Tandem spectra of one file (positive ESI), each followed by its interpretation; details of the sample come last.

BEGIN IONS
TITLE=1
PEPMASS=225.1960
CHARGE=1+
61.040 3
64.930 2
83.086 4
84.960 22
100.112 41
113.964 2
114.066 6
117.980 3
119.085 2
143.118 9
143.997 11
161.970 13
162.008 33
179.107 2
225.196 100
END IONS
[M+H]+ of C13H24N2O, probably Dicyclohexylurea, O=C(NC1CCCCC1)NC1CCCCC1. Observed at 288 s.

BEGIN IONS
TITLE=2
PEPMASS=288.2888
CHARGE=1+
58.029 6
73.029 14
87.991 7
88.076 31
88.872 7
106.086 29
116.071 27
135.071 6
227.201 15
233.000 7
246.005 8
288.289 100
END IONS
Ion formula C17H38NO2+; adduct and structure open. (p = 0.97). Observed at 309 s.
Possible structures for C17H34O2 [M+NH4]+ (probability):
- Methyl hexadecanoate, CCCCCCCCCCCCCCCC(=O)OC 0.30
- FA 17:0, CCCCCCCCCCCCCCCCC(=O)O 0.12
- not listed 0.58
Peak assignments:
- m/z 58.029 C2H4NO+
- m/z 73.029 C3H5O2+
- m/z 88.076 C4H10NO+
- m/z 106.086 C4H12NO2+
- m/z 288.289 C17H38NO2+ (precursor)

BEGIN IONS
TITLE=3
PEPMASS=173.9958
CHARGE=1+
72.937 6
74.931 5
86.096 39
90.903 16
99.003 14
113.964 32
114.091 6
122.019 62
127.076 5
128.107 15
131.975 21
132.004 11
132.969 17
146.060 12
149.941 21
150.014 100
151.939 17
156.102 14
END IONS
Unassigned. Observed at 263 s.

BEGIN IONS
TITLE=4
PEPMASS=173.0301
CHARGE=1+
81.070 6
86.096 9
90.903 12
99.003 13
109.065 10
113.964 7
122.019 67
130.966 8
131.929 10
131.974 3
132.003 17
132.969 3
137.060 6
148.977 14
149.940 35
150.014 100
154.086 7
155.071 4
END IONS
Unassigned. Observed at 280 s.

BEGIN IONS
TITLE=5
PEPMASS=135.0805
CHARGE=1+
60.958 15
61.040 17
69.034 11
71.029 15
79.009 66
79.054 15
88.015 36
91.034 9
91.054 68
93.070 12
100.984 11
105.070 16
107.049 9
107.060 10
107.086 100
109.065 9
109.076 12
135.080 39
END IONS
Likely formula C9H10O ([M+H]+, ion C9H11O+). (p = 0.73). Observed at 273 s.
Peak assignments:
- m/z 69.034 C4H5O+ loss of C5H6
- m/z 79.054 C6H7+ loss of C3H4O
- m/z 91.054 C7H7+ loss of C2H4O
- m/z 93.070 C7H9+ loss of C2H2O
- m/z 105.070 C8H9+ loss of CH2O
- m/z 107.049 C7H7O+ loss of C2H4
- m/z 107.086 C8H11+ loss of CO
- m/z 109.065 C7H9O+ loss of C2H2
- m/z 135.080 C9H11O+ (precursor)

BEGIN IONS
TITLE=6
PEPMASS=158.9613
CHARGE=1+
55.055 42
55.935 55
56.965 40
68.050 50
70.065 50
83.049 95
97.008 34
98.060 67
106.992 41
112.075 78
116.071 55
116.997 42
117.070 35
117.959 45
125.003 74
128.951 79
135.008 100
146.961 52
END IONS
Reads as inorganic or metal-containing ion. This scan alone may not settle the call. (p = 0.78). Observed at 303 s.

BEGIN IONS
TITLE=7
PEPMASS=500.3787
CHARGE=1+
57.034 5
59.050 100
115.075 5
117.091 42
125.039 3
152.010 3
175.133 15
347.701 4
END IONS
[M+NH4]+ of C24H50O9, probably PPG (8), CC(O)COC(C)COC(C)COC(C)COC(C)COC(C)COC(C)COC(C)CO. (p = 0.72). Observed at 270 s.
Possible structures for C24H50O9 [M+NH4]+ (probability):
- PPG (8), CC(O)COC(C)COC(C)COC(C)COC(C)COC(C)COC(C)COC(C)CO 0.72
- CC(O)COC(C)COC(C)COC(C)COCC(C)OCC(C)OCC(C)OCC(C)O 0.06
- not listed 0.22
Peak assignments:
- m/z 57.034 C3H5O+
- m/z 59.050 C3H7O+
- m/z 115.075 C6H11O2+
- m/z 117.091 C6H13O2+
- m/z 175.133 C9H19O3+

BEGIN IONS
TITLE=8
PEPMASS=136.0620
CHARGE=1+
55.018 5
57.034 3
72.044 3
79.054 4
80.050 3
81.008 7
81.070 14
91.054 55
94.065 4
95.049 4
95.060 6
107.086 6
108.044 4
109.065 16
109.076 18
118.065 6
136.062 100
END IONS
Tentative composition C5H6N5+. This spectrum alone may not be enough to confirm it. Observed at 289 s.

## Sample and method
Acquired on: Q Exactive
Study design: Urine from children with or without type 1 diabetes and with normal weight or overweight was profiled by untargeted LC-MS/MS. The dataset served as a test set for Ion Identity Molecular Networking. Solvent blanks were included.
Run type: blank
Method: C18 RP-UHPLC, positive mode, Q Exactive
Study: IIN - Seed Urine Data
